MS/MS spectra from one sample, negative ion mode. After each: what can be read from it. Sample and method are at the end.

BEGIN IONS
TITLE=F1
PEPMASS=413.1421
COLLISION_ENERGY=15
113.024 47 C5H5O3-
345.155 999
346.158 186
END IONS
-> Likely formula C16H26O8 ([M-H+HCOONa]-, ion C17H26NaO10-). Another ion of the same compound would help confirm this. (p = 0.90). RT 4.6 min.

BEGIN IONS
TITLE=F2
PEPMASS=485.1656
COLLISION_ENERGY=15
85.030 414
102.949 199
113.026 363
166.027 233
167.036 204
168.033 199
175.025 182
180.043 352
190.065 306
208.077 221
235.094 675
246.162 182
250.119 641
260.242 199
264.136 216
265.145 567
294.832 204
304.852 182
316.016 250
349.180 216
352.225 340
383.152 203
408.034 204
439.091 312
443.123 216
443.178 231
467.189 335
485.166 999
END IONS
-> Best ion formula, uncertain: C22H29O12-. Some main peaks are unassigned, so the spectrum may be mixed. RT 4.7 min.

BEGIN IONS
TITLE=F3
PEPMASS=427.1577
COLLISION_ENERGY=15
84.023 140
114.028 133
129.092 286 C7H13O2-
140.989 157
151.001 179 C5H4NaO4-
154.996 164 C4H4NaO5-
166.108 101
182.092 159
183.101 307 C8H16NaO3-
197.012 104
205.083 387 C10H14NaO3-
213.907 101
214.976 147
223.098 295 C12H15O4-
225.112 995
286.117 145
327.108 242
328.109 135
345.158 254 C16H25O8- loss of C2H3NaO2
359.416 133
361.186 449
383.102 159
383.156 115
383.169 750 C17H28NaO8- loss of CO2
384.175 421
384.189 164
385.169 104
427.156 999 precursor
END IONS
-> Best ion formula, uncertain: C18H28NaO10-. Another ion of the same compound would help confirm this. (p = 0.78). RT 4.7 min.

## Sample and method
Instrument: Waters SYNAPT G2-S
